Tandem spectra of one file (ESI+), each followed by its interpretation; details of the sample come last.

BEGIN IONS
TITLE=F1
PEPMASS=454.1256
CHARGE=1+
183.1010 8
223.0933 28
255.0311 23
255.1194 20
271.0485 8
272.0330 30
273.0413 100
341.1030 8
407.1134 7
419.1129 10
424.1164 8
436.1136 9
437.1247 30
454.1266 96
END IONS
Unknown. Retention time: 1.5 min.

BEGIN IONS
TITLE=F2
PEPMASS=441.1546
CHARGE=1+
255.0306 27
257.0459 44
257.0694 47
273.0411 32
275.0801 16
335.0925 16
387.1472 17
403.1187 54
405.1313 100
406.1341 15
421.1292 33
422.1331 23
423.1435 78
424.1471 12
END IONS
Precursor loses H2O to 423.1435. Retention time: 1.7 min.

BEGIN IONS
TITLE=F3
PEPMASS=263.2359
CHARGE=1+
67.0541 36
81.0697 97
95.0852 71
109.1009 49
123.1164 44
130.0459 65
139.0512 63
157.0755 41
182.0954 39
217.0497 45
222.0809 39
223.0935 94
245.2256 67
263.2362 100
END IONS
The ion is C18H31O+. Retention time: 2.1 min.

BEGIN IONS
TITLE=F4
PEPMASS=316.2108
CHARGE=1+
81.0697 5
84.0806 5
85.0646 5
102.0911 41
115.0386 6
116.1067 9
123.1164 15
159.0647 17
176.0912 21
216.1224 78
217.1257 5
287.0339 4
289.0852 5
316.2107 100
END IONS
Tentatively COC(=O)CCC(=O)OCCN1C(C)(C)CC(O)CC1(C)C (C16H29NO5, [M+H]+). (p = 0.63). Retention time: 1.5 min.
Peaks: m/z 316.2107 precursor | m/z 216.1224 C10H18NO4+ | m/z 176.0912 C7H14NO4+ | m/z 159.0647 C7H11O4+ | m/z 123.1164 C9H15+ | m/z 116.1067 C6H14NO+ | m/z 115.0386 C5H7O3+ | m/z 102.0911 C5H12NO+ | m/z 85.0646 C5H9O+ | m/z 84.0806 C5H10N+ | m/z 81.0697 C6H9+
Ranked candidates for C16H29NO5 [M+H]+: COC(=O)CCC(=O)OCCN1C(C)(C)CC(O)CC1(C)C: 0.63 | C=C(CC(=O)OC)OOCCN1C(C)(C)CC(O)CC1(C)C: 0.06 | COC(=O)CCC(=O)OCCN1C(C)(C)CCC(O)C1(C)C: 0.03 | something else: 0.28

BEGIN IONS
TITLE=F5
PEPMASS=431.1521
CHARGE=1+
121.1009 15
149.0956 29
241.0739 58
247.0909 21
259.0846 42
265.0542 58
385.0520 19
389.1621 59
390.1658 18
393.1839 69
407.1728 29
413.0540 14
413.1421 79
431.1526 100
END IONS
Precursor loses H2O to 413.1421. Small ions: 149.0956 C10H13O+. Retention time: 1.8 min.

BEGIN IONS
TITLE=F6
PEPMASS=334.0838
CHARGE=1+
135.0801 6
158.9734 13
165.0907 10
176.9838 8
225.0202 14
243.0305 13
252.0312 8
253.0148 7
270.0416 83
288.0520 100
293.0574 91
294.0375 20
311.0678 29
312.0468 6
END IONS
Small ions: 165.0907 C10H13O2+, 135.0801 C9H11O+. Retention time: 1.3 min.

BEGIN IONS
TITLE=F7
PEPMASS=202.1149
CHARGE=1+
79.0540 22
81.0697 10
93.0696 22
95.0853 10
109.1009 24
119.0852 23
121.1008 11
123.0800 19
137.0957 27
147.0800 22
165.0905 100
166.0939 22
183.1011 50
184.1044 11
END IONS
Ion C10H17O4+, likely [M+H]+ of C10H16O4; structure open. What was isolated is the M+1 isotope of that ion. (p = 0.86). Retention time: 1.4 min.

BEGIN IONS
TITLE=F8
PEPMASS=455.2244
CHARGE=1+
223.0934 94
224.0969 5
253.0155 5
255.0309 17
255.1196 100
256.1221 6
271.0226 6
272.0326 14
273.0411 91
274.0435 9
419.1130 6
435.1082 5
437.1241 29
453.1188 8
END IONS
Ion formula probably C21H36NaO9+. (p = 0.51). Retention time: 1.4 min.
Peaks: m/z 255.1196 C11H20NaO5+ | m/z 223.0934 C10H16NaO4+

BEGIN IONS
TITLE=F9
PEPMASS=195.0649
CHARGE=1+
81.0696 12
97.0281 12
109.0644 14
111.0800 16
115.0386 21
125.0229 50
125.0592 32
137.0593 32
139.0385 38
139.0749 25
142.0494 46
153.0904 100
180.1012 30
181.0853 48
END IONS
Ion C10H11O4+, likely [M+H]+ of C10H10O4; structure open. (p = 0.80). Retention time: 1.8 min.
Peaks: m/z 139.0749 C8H11O2+ | m/z 139.0385 C7H7O3+ | m/z 137.0593 C8H9O2+ | m/z 125.0592 C7H9O2+ | m/z 125.0229 C6H5O3+ | m/z 115.0386 C5H7O3+ | m/z 111.0800 C7H11O+ | m/z 109.0644 C7H9O+ | m/z 97.0281 C5H5O2+ | m/z 81.0696 C6H9+

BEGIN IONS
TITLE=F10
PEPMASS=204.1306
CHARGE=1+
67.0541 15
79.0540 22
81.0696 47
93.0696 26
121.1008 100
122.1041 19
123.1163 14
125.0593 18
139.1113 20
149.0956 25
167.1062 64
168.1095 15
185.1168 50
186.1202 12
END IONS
Ion C10H19O4+, likely [M+H]+ of C10H18O4; structure open. What was isolated is the M+1 isotope of that ion. (p = 0.85). Retention time: 2.0 min.

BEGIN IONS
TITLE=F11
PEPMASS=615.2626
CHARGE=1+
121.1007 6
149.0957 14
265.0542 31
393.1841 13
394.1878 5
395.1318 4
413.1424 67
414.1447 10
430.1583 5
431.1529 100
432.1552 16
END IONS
Small ions: 149.0957 C10H13O+. Retention time: 1.7 min.

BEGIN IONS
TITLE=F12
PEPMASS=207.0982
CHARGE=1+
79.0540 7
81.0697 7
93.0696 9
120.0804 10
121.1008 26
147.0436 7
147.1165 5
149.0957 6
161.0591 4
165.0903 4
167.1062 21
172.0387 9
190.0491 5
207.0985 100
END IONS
Small ions: 93.0696 C7H9+, 81.0697 C6H9+, 79.0540 C6H7+. Retention time: 1.7 min.

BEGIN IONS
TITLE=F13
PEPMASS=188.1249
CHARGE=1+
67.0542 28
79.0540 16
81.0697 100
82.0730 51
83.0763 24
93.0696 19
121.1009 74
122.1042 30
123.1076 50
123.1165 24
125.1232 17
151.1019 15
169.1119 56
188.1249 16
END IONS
No annotation. Retention time: 1.9 min.

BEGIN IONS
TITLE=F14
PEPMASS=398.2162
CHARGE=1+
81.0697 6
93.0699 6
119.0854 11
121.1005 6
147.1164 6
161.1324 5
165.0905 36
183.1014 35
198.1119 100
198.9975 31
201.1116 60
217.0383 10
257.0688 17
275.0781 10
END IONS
Ion formula probably C20H32NO7+. (p = 0.51). Retention time: 1.6 min.
Peaks: m/z 201.1116 C10H17O4+ | m/z 198.1119 C10H16NO3+ | m/z 183.1014 C10H15O3+ | m/z 165.0905 C10H13O2+ | m/z 161.1324 C12H17+ | m/z 147.1164 C11H15+ | m/z 119.0854 C9H11+ | m/z 93.0699 C7H9+ | m/z 81.0697 C6H9+

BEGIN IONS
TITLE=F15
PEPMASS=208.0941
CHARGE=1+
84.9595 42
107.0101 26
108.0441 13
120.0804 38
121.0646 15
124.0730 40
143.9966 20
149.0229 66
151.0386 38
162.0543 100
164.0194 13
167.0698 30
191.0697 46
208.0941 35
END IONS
Ion formula probably C9H15NNaO3+. Another ion of the same compound would help confirm this. Retention time: 1.5 min.

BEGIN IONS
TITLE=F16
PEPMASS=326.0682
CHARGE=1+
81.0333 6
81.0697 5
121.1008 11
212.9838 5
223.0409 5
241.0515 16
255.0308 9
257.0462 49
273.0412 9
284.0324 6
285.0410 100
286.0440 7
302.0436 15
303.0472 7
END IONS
Probably not a sample metabolite as such: iron adduct ion, FeC13H20NO5+. (p = 0.72). Retention time: 2.0 min.

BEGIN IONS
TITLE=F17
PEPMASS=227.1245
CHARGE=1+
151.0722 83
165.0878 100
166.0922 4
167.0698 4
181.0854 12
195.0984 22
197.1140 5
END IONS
Precursor loses CH4O to 195.0984. Tentative formulas, best first: C10H20NaO4+ (score 0.09, explains 56%). Retention time: 1.5 min.

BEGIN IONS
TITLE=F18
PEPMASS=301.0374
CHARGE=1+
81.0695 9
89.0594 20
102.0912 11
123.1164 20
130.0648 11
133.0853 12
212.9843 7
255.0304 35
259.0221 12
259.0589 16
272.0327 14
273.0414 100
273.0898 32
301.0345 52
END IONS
Small ions: 130.0648 C9H8N+, 89.0594 C4H9O2+, 81.0695 C6H9+. Commonly read as 89.0594 (polyethylene glycol unit), though other structures fit. Retention time: 1.6 min.

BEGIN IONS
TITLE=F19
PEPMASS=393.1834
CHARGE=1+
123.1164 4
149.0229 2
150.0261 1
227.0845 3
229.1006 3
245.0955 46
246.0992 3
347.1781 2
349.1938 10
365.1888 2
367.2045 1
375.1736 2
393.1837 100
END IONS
Precursor loses CO2 to 349.1938. Tentative formulas, best first: C28H25O2+ (score 0.63, explains 70%); C20H29N2O4S+ (score 0.36, explains 89%). If C28H25O2+: peaks explained: 375.1736 C28H23O+, 365.1888 C27H25O+, 349.1938 C27H25+, 347.1781 C27H23+, 245.0955 C18H13O+, 229.1006 C18H13+, 227.0845 C18H11+, 123.1164 C9H15+. Retention time: 1.7 min.

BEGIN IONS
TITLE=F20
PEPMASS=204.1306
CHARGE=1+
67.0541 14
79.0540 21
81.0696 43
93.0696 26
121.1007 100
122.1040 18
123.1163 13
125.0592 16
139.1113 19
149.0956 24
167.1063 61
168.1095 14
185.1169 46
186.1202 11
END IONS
Ion C10H19O4+, likely [M+H]+ of C10H18O4; structure open. What was isolated is the M+1 isotope of that ion. (p = 0.85). Retention time: 1.7 min.

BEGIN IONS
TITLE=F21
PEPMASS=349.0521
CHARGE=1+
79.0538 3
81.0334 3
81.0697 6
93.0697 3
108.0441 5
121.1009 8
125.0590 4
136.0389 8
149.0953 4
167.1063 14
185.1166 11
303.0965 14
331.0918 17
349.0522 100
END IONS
Ion formula probably C14H14NaO9+. Another ion of the same compound would help confirm this. Retention time: 1.6 min.

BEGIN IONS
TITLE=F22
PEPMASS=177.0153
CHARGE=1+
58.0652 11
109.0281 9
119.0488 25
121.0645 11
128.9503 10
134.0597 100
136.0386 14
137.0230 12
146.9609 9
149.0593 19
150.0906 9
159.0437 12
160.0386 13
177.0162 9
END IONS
Ion formula probably C7H6NaO4+. Much of the strong signal is not assigned to this ion. Retention time: 1.3 min.

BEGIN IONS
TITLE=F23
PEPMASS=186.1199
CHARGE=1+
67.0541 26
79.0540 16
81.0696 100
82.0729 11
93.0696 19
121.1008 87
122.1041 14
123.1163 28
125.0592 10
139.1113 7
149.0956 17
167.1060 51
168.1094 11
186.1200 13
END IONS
Ion C10H17O3+, likely [M+H]+ of C10H16O3; structure open. What was isolated is the M+1 isotope of that ion. (p = 0.88). Retention time: 1.8 min.

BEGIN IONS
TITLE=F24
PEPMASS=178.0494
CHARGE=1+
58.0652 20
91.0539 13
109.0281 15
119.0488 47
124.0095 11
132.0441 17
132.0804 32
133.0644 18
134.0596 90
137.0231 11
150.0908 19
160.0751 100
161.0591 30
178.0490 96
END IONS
Ion C9H8NO3+, likely [M+H]+ of C9H7NO3; structure open. Retention time: 1.7 min.

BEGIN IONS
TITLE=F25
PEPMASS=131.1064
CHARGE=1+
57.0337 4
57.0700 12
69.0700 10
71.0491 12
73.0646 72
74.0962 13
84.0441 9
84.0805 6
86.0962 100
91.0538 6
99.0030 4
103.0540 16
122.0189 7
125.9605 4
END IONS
Small ions: 86.0962 C5H12N+, 84.0805 C5H10N+, 74.0962 C4H12N+, 73.0646 C4H9O+, 71.0491 C4H7O+, 69.0700 C5H9+, 57.0700 C4H9+. Commonly read as 86.0962 (leucine or isoleucine immonium), though other structures fit. Retention time: 1.6 min.

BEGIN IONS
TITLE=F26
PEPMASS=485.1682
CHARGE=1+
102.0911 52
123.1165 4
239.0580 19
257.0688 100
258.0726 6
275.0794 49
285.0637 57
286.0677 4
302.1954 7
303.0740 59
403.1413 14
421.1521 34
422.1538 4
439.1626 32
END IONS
Precursor loses CH2O2 to 439.1626, CH2O2 + H2O to 421.1521. Small ions: 102.0911 C5H12NO+. Tentative formulas, best first: C20H29N4O8S+ (score 0.23, explains 98%). Retention time: 1.5 min.

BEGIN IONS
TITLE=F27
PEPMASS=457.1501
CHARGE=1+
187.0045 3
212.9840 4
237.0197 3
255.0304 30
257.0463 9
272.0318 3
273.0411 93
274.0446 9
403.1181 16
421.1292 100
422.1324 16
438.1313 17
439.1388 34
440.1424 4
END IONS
Precursor loses H2O to 439.1388, 2 H2O to 421.1292, 3 H2O to 403.1181. Retention time: 1.7 min.

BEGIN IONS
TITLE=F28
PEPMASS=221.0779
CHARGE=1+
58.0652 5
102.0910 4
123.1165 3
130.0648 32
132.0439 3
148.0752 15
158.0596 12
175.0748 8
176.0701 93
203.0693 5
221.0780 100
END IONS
The ion is C10H14NaO4+. A better scan would help confirm this. Much of the strong signal is not assigned to this ion. Retention time: 2.1 min.

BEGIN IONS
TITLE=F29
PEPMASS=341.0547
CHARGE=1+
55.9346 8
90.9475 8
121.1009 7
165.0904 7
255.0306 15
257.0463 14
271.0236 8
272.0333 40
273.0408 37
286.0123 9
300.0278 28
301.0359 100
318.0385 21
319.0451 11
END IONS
Probably not a sample metabolite as such: iron adduct ion, FeC13H19NO6+. (p = 0.79). Retention time: 1.5 min.

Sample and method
Organism or sample type: Alternaria
Acquired on: Q Exactive
Method: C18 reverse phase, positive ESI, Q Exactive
Material: fungal culture extract
Extract: ethyl acetate
Time: 3 weeks
Project: Chemical and Genetic Fungal Diversity
